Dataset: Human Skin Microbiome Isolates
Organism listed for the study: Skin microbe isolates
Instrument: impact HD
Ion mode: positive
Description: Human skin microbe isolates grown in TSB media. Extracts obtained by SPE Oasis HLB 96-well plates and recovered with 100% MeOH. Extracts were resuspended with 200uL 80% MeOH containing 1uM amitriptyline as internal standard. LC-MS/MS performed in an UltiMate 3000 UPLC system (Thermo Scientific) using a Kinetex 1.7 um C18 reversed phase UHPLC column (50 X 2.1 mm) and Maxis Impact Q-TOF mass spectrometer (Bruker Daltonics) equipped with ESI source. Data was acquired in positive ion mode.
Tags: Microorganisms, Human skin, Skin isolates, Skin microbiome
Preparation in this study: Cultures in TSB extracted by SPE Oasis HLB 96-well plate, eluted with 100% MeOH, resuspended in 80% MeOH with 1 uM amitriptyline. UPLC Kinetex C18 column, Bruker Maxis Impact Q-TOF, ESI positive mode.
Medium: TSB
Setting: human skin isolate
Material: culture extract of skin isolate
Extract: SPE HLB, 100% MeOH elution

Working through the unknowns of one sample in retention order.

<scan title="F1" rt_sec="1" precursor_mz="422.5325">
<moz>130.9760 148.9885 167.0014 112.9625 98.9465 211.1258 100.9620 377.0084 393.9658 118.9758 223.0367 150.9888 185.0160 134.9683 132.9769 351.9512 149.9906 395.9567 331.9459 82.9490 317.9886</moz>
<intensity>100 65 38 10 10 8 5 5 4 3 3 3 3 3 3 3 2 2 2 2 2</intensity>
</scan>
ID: Reads as inorganic or metal-containing ion. (p = 0.80)

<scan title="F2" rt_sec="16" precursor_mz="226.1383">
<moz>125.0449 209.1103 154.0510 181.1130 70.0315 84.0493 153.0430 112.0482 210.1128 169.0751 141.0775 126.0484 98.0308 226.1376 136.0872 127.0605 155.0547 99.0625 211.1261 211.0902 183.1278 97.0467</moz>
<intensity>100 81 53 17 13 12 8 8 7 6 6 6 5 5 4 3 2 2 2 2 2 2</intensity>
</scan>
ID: Precursor loses NH3 to 209.1103.

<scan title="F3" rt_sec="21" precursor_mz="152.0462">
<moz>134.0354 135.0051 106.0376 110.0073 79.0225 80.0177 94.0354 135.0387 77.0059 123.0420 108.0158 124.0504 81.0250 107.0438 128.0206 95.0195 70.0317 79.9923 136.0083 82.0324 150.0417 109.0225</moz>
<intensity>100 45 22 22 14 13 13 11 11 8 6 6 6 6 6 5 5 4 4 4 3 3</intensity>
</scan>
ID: Tentative composition C6H6N3O2+. This scan alone may not settle the call.

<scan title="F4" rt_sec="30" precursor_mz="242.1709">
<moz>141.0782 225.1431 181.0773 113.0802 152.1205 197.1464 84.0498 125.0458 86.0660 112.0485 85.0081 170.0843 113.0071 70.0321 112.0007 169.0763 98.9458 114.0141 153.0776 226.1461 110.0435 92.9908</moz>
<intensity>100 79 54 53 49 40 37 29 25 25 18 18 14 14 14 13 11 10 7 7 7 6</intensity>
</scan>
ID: Precursor loses NH3 to 225.1431.

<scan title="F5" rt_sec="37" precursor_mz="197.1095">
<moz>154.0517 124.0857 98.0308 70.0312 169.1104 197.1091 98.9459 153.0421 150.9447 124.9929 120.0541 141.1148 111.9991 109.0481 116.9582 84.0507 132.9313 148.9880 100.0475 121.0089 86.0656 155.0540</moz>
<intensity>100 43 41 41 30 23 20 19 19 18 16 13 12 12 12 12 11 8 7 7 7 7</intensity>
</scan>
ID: Unknown.

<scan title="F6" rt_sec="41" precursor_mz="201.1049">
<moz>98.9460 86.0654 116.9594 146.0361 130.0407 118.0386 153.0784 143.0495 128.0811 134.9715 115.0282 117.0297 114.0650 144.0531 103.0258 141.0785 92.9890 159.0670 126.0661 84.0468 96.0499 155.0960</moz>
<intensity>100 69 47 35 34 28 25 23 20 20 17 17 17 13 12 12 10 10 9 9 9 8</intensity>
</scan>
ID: No confident match or formula.

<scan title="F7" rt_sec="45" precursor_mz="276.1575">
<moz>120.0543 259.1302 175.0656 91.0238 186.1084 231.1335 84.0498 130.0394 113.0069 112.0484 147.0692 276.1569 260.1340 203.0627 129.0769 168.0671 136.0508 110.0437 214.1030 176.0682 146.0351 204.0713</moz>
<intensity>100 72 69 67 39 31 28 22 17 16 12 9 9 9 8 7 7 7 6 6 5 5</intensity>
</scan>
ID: Precursor loses NH3 to 259.1302.

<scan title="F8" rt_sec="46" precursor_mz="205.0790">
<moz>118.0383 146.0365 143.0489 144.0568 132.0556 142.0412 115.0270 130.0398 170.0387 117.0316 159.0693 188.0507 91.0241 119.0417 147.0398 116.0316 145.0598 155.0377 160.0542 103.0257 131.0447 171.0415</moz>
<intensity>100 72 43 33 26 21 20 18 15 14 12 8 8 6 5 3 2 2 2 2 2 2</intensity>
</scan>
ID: No confident match or formula.
